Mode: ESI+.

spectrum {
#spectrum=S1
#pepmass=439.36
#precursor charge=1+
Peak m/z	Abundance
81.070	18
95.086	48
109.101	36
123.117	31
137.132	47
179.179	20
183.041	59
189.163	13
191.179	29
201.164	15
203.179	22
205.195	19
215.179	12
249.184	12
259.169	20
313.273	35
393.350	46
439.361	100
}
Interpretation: Low-mass fragments fit 137.132 C10H17+, 123.117 C9H15+, 109.101 C8H13+, 95.086 C7H11+, 81.070 C6H9+. It comes off at 7.8 min.

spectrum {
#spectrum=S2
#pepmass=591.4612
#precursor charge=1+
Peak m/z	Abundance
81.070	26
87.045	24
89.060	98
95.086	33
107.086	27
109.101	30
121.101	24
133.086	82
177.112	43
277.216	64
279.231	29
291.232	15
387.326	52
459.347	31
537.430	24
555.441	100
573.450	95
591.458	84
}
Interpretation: Low-mass fragments fit 133.086 C6H13O3+, 121.101 C9H13+, 109.101 C8H13+, 107.086 C8H11+, 95.086 C7H11+, 89.060 C4H9O2+, 87.045 C4H7O2+, 81.070 C6H9+. It comes off at 7.8 min.

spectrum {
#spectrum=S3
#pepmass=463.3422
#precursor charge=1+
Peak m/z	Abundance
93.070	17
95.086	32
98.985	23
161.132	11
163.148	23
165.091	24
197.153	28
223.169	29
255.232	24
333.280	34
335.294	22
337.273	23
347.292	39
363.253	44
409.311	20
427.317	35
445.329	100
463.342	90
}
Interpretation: Low-mass fragments fit 163.148 C12H19+, 161.132 C12H17+, 95.086 C7H11+, 93.070 C7H9+. It comes off at 7.9 min.

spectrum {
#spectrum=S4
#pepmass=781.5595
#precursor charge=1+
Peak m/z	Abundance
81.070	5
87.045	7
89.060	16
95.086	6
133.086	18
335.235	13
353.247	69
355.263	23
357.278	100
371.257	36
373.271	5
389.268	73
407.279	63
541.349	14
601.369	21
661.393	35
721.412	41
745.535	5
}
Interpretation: Low-mass fragments fit 133.086 C6H13O3+, 95.086 C7H11+, 89.060 C4H9O2+, 87.045 C4H7O2+, 81.070 C6H9+. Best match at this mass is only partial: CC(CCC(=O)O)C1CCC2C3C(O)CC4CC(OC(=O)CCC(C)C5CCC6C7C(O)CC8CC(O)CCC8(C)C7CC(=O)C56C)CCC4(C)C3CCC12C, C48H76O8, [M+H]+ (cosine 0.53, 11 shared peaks). It comes off at 8.0 min.

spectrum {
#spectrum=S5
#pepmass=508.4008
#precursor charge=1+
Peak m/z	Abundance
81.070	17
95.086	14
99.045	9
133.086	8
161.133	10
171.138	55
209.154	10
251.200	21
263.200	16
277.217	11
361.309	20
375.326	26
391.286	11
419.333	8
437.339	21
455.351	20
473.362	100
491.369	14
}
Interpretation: Low-mass fragments fit 171.138 C10H19O2+, 161.133 C12H17+, 133.086 C6H13O3+, 95.086 C7H11+, 81.070 C6H9+. It comes off at 8.0 min.

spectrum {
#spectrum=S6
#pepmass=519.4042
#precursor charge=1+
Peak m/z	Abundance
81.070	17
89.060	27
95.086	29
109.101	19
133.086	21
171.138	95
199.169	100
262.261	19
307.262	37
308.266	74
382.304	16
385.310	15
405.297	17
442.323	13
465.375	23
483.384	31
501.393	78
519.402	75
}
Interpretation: Low-mass fragments fit 133.086 C6H13O3+, 109.101 C8H13+, 95.086 C7H11+, 89.060 C4H9O2+, 81.070 C6H9+. It comes off at 8.0 min.

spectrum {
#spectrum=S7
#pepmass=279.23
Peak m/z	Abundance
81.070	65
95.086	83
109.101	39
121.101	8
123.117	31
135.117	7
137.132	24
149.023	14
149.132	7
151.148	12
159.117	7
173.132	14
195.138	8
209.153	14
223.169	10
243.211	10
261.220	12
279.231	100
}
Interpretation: Low-mass fragments fit 151.148 C11H19+, 149.132 C11H17+, 137.132 C10H17+, 135.117 C10H15+, 123.117 C9H15+, 121.101 C9H13+. It comes off at 8.0 min.

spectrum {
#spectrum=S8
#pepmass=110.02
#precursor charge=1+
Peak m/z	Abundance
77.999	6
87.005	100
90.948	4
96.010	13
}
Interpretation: Reads as magnesium adduct ion (MgC2H4N3O+). (p = 0.92). It comes off at 8.1 min.

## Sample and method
Source: Homo sapiens
Instrument: Q Exactive
Sample metadata: method: Q Exactive; material: feces
Project: AMG SeedGrant
